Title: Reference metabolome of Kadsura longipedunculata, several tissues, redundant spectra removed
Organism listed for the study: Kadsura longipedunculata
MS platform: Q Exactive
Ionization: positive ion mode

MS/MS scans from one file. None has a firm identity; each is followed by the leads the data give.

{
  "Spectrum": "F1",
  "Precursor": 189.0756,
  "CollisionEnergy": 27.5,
  "peaks": [[55.0187, 27, "C3H3O+ (loss of C5H10O4)"], [57.0343, 30, "C3H5O+ (loss of C5H8O4)"], [79.0549, 100, "C6H7+ (loss of C2H6O5)"], [81.0705, 47, "C6H9+ (loss of C2H4O5)"], [83.0498, 27, "C5H7O+ (loss of C3H6O4)"], [95.0496, 34, "C6H7O+ (loss of C2H6O4)"], [97.0652, 29, "C6H9O+ (loss of C2H4O4)"], [101.0237, 42, "C4H5O3+ (loss of C4H8O2)"], [107.0494, 23, "C7H7O+ (loss of CH6O4)"], [111.0443, 28, "C6H7O2+ (loss of C2H6O3)"], [115.0392, 34, "C5H7O3+ (loss of C3H6O2)"], [125.0597, 26, "C7H9O2+ (loss of CH2O2 + H2O)"], [153.0544, 23, "C8H9O3+ (loss of 2 H2O)"], [157.0130, 34]]
}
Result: Ion C8H13O5+, likely [M+H]+ of C8H12O5; structure open.

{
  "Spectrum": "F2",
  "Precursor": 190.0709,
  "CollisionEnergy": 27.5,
  "peaks": [[56.9656, 36], [65.0394, 43, "C5H5+ (loss of C2H7NO5)"], [67.0550, 73, "C5H7+ (loss of C2H5NO5)"], [80.0501, 39, "C5H6N+ (loss of C2H6O5)"], [83.0497, 73, "C5H7O+ (loss of C2H5NO4)"], [93.0339, 43, "C6H5O+ (loss of CH7NO4)"], [95.0496, 64, "C6H7O+ (loss of CH5NO4)"], [98.9758, 34], [108.0447, 39, "C6H6NO+ (loss of CH6O4)"], [111.0443, 70, "C6H7O2+ (loss of CH5NO3)"], [121.0285, 41], [123.0118, 82], [139.0388, 100], [141.0222, 61]]
}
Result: Ion C7H12NO5+, likely [M+H]+ of C7H11NO5; structure open.
Candidates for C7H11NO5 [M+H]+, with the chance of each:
- 3,4-dihydroxy-5-(hydroxyamino)cyclohexene-1-carboxylic acid, O=C(O)C1=CC(O)C(O)C(NO)C1 0.44
- N,3,4,5-tetrahydroxycyclohexene-1-carboxamide, O=C(NO)C1=CC(O)C(O)C(O)C1 0.28
- not listed 0.28

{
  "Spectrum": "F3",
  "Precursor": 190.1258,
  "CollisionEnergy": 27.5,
  "peaks": [[57.0707, 23, "C4H9+ (loss of C5H11NOS)"], [59.9910, 5, "CH2NS+ (loss of C8H18O)"], [78.0014, 37, "CH4NOS+ (loss of C8H16)"], [86.0969, 9, "C5H12N+ (loss of C4H8OS)"], [91.0546, 2, "C7H7+ (loss of C2H13NOS)"], [92.0167, 1], [105.0701, 2], [107.0856, 2, "C8H11+ (loss of CH9NOS)"], [134.0633, 47, "C5H12NOS+ (loss of C4H8)"], [135.0802, 2], [148.0781, 3], [149.0229, 2], [162.0546, 4], [190.1257, 100, "C9H20NOS+ precursor"]]
}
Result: Ion C9H20NOS+, likely [M+H]+ of C9H19NOS; structure open.

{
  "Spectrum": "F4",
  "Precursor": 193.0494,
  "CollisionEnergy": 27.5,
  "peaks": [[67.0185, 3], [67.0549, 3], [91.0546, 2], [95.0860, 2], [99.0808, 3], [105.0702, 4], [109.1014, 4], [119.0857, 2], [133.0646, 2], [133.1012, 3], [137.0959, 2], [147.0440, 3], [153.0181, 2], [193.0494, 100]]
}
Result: Ion C10H9O4+, likely [M+H]+ of C10H8O4; structure open.

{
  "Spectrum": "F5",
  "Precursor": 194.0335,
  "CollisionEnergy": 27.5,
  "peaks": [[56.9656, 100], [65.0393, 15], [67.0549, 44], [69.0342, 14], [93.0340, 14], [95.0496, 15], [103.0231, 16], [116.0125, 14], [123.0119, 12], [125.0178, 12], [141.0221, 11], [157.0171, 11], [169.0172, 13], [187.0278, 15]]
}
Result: No confident match or formula.

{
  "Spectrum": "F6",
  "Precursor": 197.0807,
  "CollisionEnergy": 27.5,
  "peaks": [[67.0550, 2], [73.0291, 19, "C3H5O2+ (loss of C7H8O2)"], [91.0547, 4, "C7H7+ (loss of C3H6O4)"], [110.0365, 3], [125.0598, 13, "C7H9O2+ (loss of C3H4O2)"], [132.9580, 3], [141.0546, 4], [149.0596, 3], [150.9688, 5], [151.0389, 100, "C8H7O3+ (loss of C2H6O)"], [151.0743, 4], [173.9845, 3], [179.0702, 19, "C10H11O3+ (loss of H2O)"], [197.0807, 6, "C10H13O4+ precursor"]]
}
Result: Tentatively beta-Hydroxypropiovanillone, COc1cc(C(=O)CCO)ccc1O (C10H12O4, [M+H]+). Class: Organooxygen compounds.
Candidates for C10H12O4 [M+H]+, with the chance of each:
- beta-Hydroxypropiovanillone, COc1cc(C(=O)CCO)ccc1O 0.62
- not listed 0.38

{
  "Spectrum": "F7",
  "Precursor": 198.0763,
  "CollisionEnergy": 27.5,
  "peaks": [[56.9656, 71], [60.0452, 23, "C2H6NO+ (loss of C7H6O3)"], [98.9757, 27], [107.0494, 34, "C7H7O+ (loss of C2H5NO3)"], [111.0443, 23, "C6H7O2+ (loss of C3H5NO2)"], [116.9860, 23], [135.0439, 43, "C8H7O2+ (loss of CH5NO2)"], [139.0389, 41, "C7H7O3+ (loss of C2H5NO)"], [142.9651, 23], [152.0704, 100, "C8H10NO2+ (loss of CH2O2)"], [160.9757, 33], [181.0493, 17, "C9H9O4+ (loss of NH3)"], [193.0020, 24], [198.0754, 38, "C9H12NO4+ precursor"]]
}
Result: [M+H]+ of C9H11NO4; a weak lead is dopa, NC(Cc1ccc(O)c(O)c1)C(=O)O or something close to it.
Candidates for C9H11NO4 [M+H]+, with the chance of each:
- dopa, NC(Cc1ccc(O)c(O)c1)C(=O)O 0.26
- not listed 0.74

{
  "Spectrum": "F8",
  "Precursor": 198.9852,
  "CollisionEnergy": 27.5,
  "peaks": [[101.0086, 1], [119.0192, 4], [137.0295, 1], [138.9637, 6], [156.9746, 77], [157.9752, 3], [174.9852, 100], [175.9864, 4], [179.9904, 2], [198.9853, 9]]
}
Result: Likely inorganic or metal-containing ion.
